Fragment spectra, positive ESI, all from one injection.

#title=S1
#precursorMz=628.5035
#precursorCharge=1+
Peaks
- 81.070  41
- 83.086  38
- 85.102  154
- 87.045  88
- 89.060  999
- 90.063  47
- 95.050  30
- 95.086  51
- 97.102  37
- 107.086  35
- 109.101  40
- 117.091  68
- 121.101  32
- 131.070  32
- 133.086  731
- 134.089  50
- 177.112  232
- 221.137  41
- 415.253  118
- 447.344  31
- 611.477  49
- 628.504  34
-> Low-mass fragments fit 133.086 C6H13O3+, 117.091 C6H13O2+, 95.086 C7H11+, 89.060 C4H9O2+, 87.045 C4H7O2+, 85.102 C6H13+. Commonly read as 133.086 (polyethylene glycol unit), 89.060 (polyethylene glycol unit), though other structures fit. Retention 344 s.

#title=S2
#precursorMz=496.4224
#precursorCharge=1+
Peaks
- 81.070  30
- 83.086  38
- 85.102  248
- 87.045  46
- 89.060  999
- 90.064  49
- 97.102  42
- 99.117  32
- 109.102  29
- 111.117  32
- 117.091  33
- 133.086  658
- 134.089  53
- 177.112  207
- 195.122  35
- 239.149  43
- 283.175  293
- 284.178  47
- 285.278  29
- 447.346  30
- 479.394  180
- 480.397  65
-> Likely formula C26H54O7 ([M+NH4]+, ion C26H58NO7+). A better scan would help confirm this. Retention 341 s.
Peaks: m/z 85.102 C6H13+; m/z 87.045 C4H7O2+; m/z 97.102 C7H13+; m/z 239.149 C10H23O6+; m/z 283.175 C12H27O7+; m/z 479.394 C26H55O7+ (loss of NH3)
Chance of each structure for C26H54O7 [M+NH4]+: 3,6,9,12,15,18-Hexaoxadotriacontan-1-ol, CCCCCCCCCCCCCCOCCOCCOCCOCCOCCOCCO: 25%; CCCCCCCCCCCCC(C)OCCOCCOCCOCCOCCOCCO (in silico): 5%; not listed: 70%

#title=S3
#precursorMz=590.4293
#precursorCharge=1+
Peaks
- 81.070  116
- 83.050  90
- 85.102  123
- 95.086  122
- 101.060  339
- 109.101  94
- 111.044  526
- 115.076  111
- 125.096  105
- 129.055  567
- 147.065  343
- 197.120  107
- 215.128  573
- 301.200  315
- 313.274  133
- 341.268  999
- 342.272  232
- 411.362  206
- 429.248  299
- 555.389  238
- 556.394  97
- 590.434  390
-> Low-mass fragments fit 129.055 C6H9O3+, 115.076 C6H11O2+, 111.044 C6H7O2+, 109.101 C8H13+, 101.060 C5H9O2+, 95.086 C7H11+, 85.102 C6H13+, 81.070 C6H9+. Retention 345 s.

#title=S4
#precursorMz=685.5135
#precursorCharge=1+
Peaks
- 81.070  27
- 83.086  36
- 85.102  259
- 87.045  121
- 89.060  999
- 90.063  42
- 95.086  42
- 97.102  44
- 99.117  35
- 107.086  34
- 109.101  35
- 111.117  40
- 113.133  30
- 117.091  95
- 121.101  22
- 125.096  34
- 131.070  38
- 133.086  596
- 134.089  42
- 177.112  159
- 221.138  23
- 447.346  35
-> Low-mass fragments fit 133.086 C6H13O3+, 117.091 C6H13O2+, 89.060 C4H9O2+, 87.045 C4H7O2+, 85.102 C6H13+. Commonly read as 133.086 (polyethylene glycol unit), 89.060 (polyethylene glycol unit), though other structures fit. Retention 329 s.

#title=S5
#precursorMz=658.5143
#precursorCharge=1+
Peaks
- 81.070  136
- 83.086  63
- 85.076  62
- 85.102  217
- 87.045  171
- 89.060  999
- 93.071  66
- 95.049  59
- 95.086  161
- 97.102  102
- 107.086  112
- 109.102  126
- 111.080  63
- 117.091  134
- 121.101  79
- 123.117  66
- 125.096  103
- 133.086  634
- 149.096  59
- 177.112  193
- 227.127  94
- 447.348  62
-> Low-mass fragments fit 133.086 C6H13O3+, 123.117 C9H15+, 117.091 C6H13O2+, 111.080 C7H11O+, 109.102 C8H13+, 107.086 C8H11+, 97.102 C7H13+, 95.086 C7H11+, 95.049 C6H7O+, 89.060 C4H9O2+, 87.045 C4H7O2+, 85.102 C6H13+, 85.076 C4H9N2+, 83.086 C6H11+, 81.070 C6H9+. Commonly read as 133.086 (polyethylene glycol unit), 89.060 (polyethylene glycol unit), though other structures fit. Retention 347 s.

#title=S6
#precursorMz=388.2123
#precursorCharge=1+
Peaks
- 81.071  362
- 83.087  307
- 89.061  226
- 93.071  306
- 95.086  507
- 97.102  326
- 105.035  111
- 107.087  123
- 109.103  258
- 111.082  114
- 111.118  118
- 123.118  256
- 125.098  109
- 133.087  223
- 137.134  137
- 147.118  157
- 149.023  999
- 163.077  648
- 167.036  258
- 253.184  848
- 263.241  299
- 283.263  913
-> Tentative composition C22H30NO5+. A better scan would help confirm this. Retention 352 s.

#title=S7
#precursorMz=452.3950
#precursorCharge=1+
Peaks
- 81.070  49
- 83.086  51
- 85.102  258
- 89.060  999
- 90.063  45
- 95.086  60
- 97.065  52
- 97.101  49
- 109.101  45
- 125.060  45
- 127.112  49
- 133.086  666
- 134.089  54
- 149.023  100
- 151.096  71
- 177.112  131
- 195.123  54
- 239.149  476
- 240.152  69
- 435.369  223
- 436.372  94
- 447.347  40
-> [M+NH4]+ of C24H50O6; a weak lead is CCCCCCCCCCCCCCOCCOCCOCCOCCOCCO or something close to it. Likely class: Organooxygen compounds. Retention 341 s.
Peaks: m/z 81.070 C6H9+; m/z 83.086 C6H11+; m/z 85.102 C6H13+; m/z 95.086 C7H11+; m/z 97.065 C6H9O+; m/z 97.101 C7H13+; m/z 109.101 C8H13+; m/z 125.060 C7H9O2+; m/z 127.112 C8H15O+; m/z 151.096 C6H15O4+; m/z 195.123 C8H19O5+; m/z 239.149 C10H23O6+; m/z 435.369 C24H51O6+ (loss of NH3)
Chance of each structure for C24H50O6 [M+NH4]+: CCCCCCCCCCCCCCOCCOCCOCCOCCOCCO: 54%; not listed: 46%

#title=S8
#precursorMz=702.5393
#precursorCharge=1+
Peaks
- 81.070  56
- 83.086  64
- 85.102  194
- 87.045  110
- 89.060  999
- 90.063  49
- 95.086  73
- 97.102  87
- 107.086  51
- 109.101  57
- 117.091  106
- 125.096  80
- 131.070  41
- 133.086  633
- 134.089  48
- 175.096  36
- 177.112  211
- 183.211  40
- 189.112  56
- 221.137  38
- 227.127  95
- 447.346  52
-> Likely formula C35H72O12 ([M+NH4]+, ion C35H76NO12+). Retention 340 s.
Peaks: m/z 81.070 C6H9+; m/z 83.086 C6H11+; m/z 85.102 C6H13+; m/z 87.045 C4H7O2+; m/z 89.060 C4H9O2+; m/z 95.086 C7H11+; m/z 97.102 C7H13+; m/z 107.086 C8H11+; m/z 109.101 C8H13+; m/z 117.091 C6H13O2+; m/z 131.070 C6H11O3+; m/z 133.086 C6H13O3+; m/z 177.112 C8H17O4+; m/z 183.211 C13H27+; m/z 189.112 C9H17O4+; m/z 227.127 C12H19O4+
Chance of each structure for C35H72O12 [M+NH4]+: CCCCCCCCCCCCCOCCOCCOCCOCCOCCOCCOCCOCCOCCOCCOCCO: 47%; CC(C)CCCCCCCCCCOCCOCCOCCOCCOCCOCCOCCOCCOCCOCCOCCO: 4%; not listed: 49%

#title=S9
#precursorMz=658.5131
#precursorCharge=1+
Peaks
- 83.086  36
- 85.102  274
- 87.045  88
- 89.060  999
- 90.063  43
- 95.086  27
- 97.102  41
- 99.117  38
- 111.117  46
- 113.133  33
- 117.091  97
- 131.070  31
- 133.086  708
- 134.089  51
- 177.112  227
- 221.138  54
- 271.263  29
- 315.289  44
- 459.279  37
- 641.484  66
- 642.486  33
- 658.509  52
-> [M+NH4]+ of C33H68O11; a weak lead is C13-Alcohol-10-ethoxylate, CCCCCCCCCCCCCOCCOCCOCCOCCOCCOCCOCCOCCOCCOCCO or something close to it. Likely class: Organooxygen compounds. Retention 328 s.
Peaks: m/z 85.102 C6H13+; m/z 87.045 C4H7O2+; m/z 89.060 C4H9O2+; m/z 97.102 C7H13+; m/z 111.117 C8H15+; m/z 117.091 C6H13O2+; m/z 133.086 C6H13O3+; m/z 177.112 C8H17O4+; m/z 221.138 C10H21O5+; m/z 315.289 C19H39O3+; m/z 641.484 C33H69O11+ (loss of NH3); m/z 658.509 C33H72NO11+ (precursor)
Chance of each structure for C33H68O11 [M+NH4]+: C13-Alcohol-10-ethoxylate, CCCCCCCCCCCCCOCCOCCOCCOCCOCCOCCOCCOCCOCCOCCO: 41%; CC(C)CCCCCCCCCCOCCOCCOCCOCCOCCOCCOCCOCCOCCOCCO: 5%; not listed: 54%

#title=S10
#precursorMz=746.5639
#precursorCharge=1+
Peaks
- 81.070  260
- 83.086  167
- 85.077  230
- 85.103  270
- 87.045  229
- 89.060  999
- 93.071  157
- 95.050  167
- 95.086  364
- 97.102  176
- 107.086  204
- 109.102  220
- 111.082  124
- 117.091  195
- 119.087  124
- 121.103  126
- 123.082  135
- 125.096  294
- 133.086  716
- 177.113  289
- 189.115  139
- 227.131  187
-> Tentative composition C37H80NO13+. A better scan would help confirm this. Retention 350 s.
Peaks: m/z 81.070 C6H9+; m/z 83.086 C6H11+; m/z 87.045 C4H7O2+; m/z 89.060 C4H9O2+; m/z 95.050 C6H7O+; m/z 95.086 C7H11+; m/z 97.102 C7H13+; m/z 107.086 C8H11+; m/z 109.102 C8H13+; m/z 117.091 C6H13O2+; m/z 133.086 C6H13O3+; m/z 177.113 C8H17O4+; m/z 189.115 C12H15NO+•; m/z 227.131 C15H17NO+•
Chance of each structure for C37H76O13 [M+NH4]+: CCCCCCCCCCCCCOCCOCCOCCOCCOCCOCCOCCOCCOCCOCCOCCOCCO: 17%; not listed: 83%

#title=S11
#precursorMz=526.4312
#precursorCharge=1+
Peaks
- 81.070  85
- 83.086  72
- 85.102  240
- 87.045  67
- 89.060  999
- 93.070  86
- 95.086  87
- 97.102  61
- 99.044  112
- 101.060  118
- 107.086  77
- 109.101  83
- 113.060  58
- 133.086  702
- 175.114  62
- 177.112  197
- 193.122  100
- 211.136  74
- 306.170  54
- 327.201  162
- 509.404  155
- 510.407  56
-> Likely formula C27H56O8 ([M+NH4]+, ion C27H60NO8+). A better scan would help confirm this. Retention 348 s.
Peaks: m/z 81.070 C6H9+; m/z 83.086 C6H11+; m/z 85.102 C6H13+; m/z 87.045 C4H7O2+; m/z 93.070 C7H9+; m/z 95.086 C7H11+; m/z 97.102 C7H13+; m/z 99.044 C5H7O2+; m/z 101.060 C5H9O2+; m/z 107.086 C8H11+; m/z 109.101 C8H13+; m/z 113.060 C6H9O2+; m/z 193.122 C12H17O2+; m/z 327.201 C14H31O8+; m/z 509.404 C27H57O8+ (loss of NH3)
Chance of each structure for C27H56O8 [M+NH4]+: CCCCCCCCCCCCCOCCOCCOCCOCCOCCOCCOCCO: 30%; CC(C)CCCCCCCCCCOCCOCCOCCOCCOCCOCCOCCO: 13%; not listed: 57%

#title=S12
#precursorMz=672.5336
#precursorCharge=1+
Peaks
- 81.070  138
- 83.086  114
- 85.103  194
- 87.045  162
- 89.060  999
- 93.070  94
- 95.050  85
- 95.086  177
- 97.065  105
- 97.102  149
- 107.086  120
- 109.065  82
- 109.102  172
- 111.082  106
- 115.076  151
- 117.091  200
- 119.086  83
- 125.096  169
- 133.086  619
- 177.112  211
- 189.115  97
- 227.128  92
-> Low-mass fragments fit 133.086 C6H13O3+, 119.086 C9H11+, 117.091 C6H13O2+, 115.076 C6H11O2+, 109.102 C8H13+, 109.065 C7H9O+, 107.086 C8H11+, 97.102 C7H13+, 97.065 C6H9O+, 95.086 C7H11+, 95.050 C6H7O+, 93.070 C7H9+, 89.060 C4H9O2+, 87.045 C4H7O2+, 83.086 C6H11+, 81.070 C6H9+. Commonly read as 133.086 (polyethylene glycol unit), 89.060 (polyethylene glycol unit), though other structures fit. Retention 346 s.

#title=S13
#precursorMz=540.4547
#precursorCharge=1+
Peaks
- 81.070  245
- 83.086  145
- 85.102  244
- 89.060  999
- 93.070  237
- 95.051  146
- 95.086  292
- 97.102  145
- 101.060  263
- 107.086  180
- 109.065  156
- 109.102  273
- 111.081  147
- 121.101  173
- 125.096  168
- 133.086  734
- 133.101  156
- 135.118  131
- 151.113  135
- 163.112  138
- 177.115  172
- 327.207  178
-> Low-mass fragments fit 163.112 C11H15O+, 133.101 C10H13+, 133.086 C6H13O3+, 111.081 C7H11O+, 109.102 C8H13+, 109.065 C7H9O+, 107.086 C8H11+, 101.060 C5H9O2+, 97.102 C7H13+, 95.086 C7H11+, 93.070 C7H9+, 89.060 C4H9O2+, 85.102 C6H13+, 83.086 C6H11+, 81.070 C6H9+. Commonly read as 133.086 (polyethylene glycol unit), 89.060 (polyethylene glycol unit), though other structures fit. Retention 349 s.

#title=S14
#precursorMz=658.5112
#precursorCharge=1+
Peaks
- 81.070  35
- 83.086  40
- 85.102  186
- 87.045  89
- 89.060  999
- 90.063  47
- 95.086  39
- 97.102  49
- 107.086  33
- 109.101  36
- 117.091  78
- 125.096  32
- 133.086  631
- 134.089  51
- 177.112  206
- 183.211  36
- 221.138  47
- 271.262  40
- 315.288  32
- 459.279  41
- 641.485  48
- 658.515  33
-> [M+NH4]+ of C33H68O11; a weak lead is C13-Alcohol-10-ethoxylate, CCCCCCCCCCCCCOCCOCCOCCOCCOCCOCCOCCOCCOCCOCCO or something close to it. Likely class: Organooxygen compounds. Retention 340 s.
Peaks: m/z 85.102 C6H13+; m/z 87.045 C4H7O2+; m/z 89.060 C4H9O2+; m/z 97.102 C7H13+; m/z 117.091 C6H13O2+; m/z 133.086 C6H13O3+; m/z 177.112 C8H17O4+; m/z 221.138 C10H21O5+; m/z 271.262 C17H35O2+; m/z 459.279 C20H43O11+; m/z 641.485 C33H69O11+ (loss of NH3); m/z 658.515 C33H72NO11+ (precursor)
Chance of each structure for C33H68O11 [M+NH4]+: C13-Alcohol-10-ethoxylate, CCCCCCCCCCCCCOCCOCCOCCOCCOCCOCCOCCOCCOCCOCCO: 41%; CC(C)CCCCCCCCCCOCCOCCOCCOCCOCCOCCOCCOCCOCCOCCO: 5%; not listed: 54%

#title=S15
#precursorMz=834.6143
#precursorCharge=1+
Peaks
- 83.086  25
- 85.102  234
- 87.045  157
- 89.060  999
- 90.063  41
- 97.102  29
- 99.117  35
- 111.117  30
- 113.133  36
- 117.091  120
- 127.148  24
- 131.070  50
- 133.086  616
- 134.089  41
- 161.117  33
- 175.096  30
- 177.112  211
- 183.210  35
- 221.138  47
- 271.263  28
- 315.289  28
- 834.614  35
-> [M+NH4]+ of C41H84O15; a weak lead is CCCCCCCCCCCCCOCCOCCOCCOCCOCCOCCOCCOCCOCCOCCOCCOCCOCCOCCO or something close to it. Likely class: Organooxygen compounds. Retention 329 s.
Peaks: m/z 85.102 C6H13+; m/z 87.045 C4H7O2+; m/z 89.060 C4H9O2+; m/z 117.091 C6H13O2+; m/z 131.070 C6H11O3+; m/z 133.086 C6H13O3+; m/z 177.112 C8H17O4+; m/z 221.138 C10H21O5+; m/z 834.614 C41H88NO15+ (precursor)
Chance of each structure for C41H84O15 [M+NH4]+: CCCCCCCCCCCCCOCCOCCOCCOCCOCCOCCOCCOCCOCCOCCOCCOCCOCCOCCO: 37%; CC(C)CCCCCCCCCCOCCOCCOCCOCCOCCOCCOCCOCCOCCOCCOCCOCCOCCOCCO: 5%; not listed: 58%

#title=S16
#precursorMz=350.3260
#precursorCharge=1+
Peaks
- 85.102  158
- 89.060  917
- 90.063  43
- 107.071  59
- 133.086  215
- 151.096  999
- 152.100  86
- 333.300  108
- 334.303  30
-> [M+NH4]+ of C19H40O4; a weak lead is 2-[2-(2-tridecoxyethoxy)ethoxy]ethanol, CCCCCCCCCCCCCOCCOCCOCCO or something close to it. Retention 341 s.
Peaks: m/z 85.102 C6H13+; m/z 107.071 C4H11O3+; m/z 151.096 C6H15O4+; m/z 333.300 C19H41O4+ (loss of NH3)
Chance of each structure for C19H40O4 [M+NH4]+: 2-[2-(2-tridecoxyethoxy)ethoxy]ethanol, CCCCCCCCCCCCCOCCOCCOCCO: 57%; 2-[2-[2-(11-methyldodecoxy)ethoxy]ethoxy]ethanol, CC(C)CCCCCCCCCCOCCOCCOCCO: 7%; not listed: 36%

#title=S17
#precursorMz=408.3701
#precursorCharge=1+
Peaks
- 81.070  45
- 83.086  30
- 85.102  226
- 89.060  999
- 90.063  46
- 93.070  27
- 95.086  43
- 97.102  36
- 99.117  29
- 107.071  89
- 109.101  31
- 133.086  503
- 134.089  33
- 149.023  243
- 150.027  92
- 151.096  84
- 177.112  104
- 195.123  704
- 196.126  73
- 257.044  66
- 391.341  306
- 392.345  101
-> [M+NH4]+ of C22H46O5; a weak lead is 2-[2-[2-(2-tetradecoxyethoxy)ethoxy]ethoxy]ethanol, CCCCCCCCCCCCCCOCCOCCOCCOCCO or something close to it. Retention 343 s.
Peaks: m/z 81.070 C6H9+; m/z 85.102 C6H13+; m/z 95.086 C7H11+; m/z 107.071 C4H11O3+; m/z 151.096 C6H15O4+; m/z 195.123 C8H19O5+; m/z 391.341 C22H47O5+ (loss of NH3)
Chance of each structure for C22H46O5 [M+NH4]+: 2-[2-[2-(2-tetradecoxyethoxy)ethoxy]ethoxy]ethanol, CCCCCCCCCCCCCCOCCOCCOCCOCCO: 68%; not listed: 32%

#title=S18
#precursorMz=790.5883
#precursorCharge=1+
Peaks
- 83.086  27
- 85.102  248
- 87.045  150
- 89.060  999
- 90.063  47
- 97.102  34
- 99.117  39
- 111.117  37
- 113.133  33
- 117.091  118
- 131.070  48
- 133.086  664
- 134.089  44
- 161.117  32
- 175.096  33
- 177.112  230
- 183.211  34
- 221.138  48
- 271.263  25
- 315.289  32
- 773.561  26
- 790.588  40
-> Likely formula C39H80O14 ([M+NH4]+, ion C39H84NO14+). Retention 328 s.
Peaks: m/z 85.102 C6H13+; m/z 87.045 C4H7O2+; m/z 89.060 C4H9O2+; m/z 117.091 C6H13O2+; m/z 131.070 C6H11O3+; m/z 133.086 C6H13O3+; m/z 177.112 C8H17O4+; m/z 221.138 C10H21O5+; m/z 790.588 C39H84NO14+ (precursor)
Chance of each structure for C39H80O14 [M+NH4]+: CCCCCCCCCCCCCOCCOCCOCCOCCOCCOCCOCCOCCOCCOCCOCCOCCOCCO: 45%; CC(C)CCCCCCCCCCOCCOCCOCCOCCOCCOCCOCCOCCOCCOCCOCCOCCOCCO: 5%; not listed: 50%

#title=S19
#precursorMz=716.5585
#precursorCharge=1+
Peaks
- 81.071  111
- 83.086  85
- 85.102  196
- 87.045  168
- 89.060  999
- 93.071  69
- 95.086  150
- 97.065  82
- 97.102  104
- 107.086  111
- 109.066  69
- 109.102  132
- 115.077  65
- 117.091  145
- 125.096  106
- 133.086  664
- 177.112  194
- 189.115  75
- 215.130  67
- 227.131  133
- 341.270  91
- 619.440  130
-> Low-mass fragments fit 133.086 C6H13O3+, 117.091 C6H13O2+, 109.102 C8H13+, 107.086 C8H11+, 97.102 C7H13+, 97.065 C6H9O+, 95.086 C7H11+, 89.060 C4H9O2+, 87.045 C4H7O2+, 85.102 C6H13+, 83.086 C6H11+, 81.071 C6H9+. Commonly read as 133.086 (polyethylene glycol unit), 89.060 (polyethylene glycol unit), though other structures fit. Retention 345 s.

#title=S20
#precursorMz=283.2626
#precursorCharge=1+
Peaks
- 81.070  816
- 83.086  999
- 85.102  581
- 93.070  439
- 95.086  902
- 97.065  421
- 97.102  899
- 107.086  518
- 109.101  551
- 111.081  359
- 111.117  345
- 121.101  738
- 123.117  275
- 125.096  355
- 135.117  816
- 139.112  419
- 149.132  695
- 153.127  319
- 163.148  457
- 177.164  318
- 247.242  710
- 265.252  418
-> Likely formula C18H34O2 ([M+H]+, ion C18H35O2+). Retention 329 s.
Peaks: m/z 81.070 C6H9+; m/z 83.086 C6H11+; m/z 85.102 C6H13+; m/z 93.070 C7H9+; m/z 95.086 C7H11+; m/z 97.065 C6H9O+; m/z 97.102 C7H13+; m/z 107.086 C8H11+; m/z 109.101 C8H13+; m/z 111.081 C7H11O+; m/z 111.117 C8H15+; m/z 123.117 C9H15+; m/z 135.117 C10H15+; m/z 139.112 C9H15O+; m/z 149.132 C11H17+; m/z 153.127 C10H17O+; m/z 247.242 C18H31+ (loss of 2 H2O); m/z 265.252 C18H33O+ (loss of H2O)

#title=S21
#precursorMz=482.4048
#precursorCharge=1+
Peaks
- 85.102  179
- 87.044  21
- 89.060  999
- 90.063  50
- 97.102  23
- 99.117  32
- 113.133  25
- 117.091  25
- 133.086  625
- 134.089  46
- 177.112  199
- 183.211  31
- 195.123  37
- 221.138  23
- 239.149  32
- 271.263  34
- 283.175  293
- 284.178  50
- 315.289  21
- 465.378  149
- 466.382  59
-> Likely formula C25H52O7 ([M+NH4]+, ion C25H56NO7+). Retention 337 s.
Peaks: m/z 85.102 C6H13+; m/z 283.175 C12H27O7+; m/z 465.378 C25H53O7+ (loss of NH3)
Chance of each structure for C25H52O7 [M+NH4]+: CCCCCCCCCCCCCOCCOCCOCCOCCOCCOCCO: 27%; CCCCCCCCCCCC(C)OCCOCCOCCOCCOCCOCCO (in silico): 8%; not listed: 65%

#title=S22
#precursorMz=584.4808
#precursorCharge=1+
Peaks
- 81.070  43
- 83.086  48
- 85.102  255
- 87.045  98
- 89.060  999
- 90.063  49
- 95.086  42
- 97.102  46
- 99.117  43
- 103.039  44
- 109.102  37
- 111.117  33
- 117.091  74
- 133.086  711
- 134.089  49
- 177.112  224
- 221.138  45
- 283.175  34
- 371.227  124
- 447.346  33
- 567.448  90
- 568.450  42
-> Low-mass fragments fit 133.086 C6H13O3+, 117.091 C6H13O2+, 89.060 C4H9O2+, 87.045 C4H7O2+, 85.102 C6H13+. Commonly read as 133.086 (polyethylene glycol unit), 89.060 (polyethylene glycol unit), though other structures fit. Retention 338 s.

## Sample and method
Source given for the study: Bike
Mass spectrometer: Q Exactive
Preparation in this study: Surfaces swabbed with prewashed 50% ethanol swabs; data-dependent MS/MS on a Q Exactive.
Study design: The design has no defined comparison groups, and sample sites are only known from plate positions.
Material: swab of bike, helmet or lock surface
Setting: bike and helmet surfaces
Extract: 50% ethanol swab
Study: Wide MS Course Human Habitat Group 1
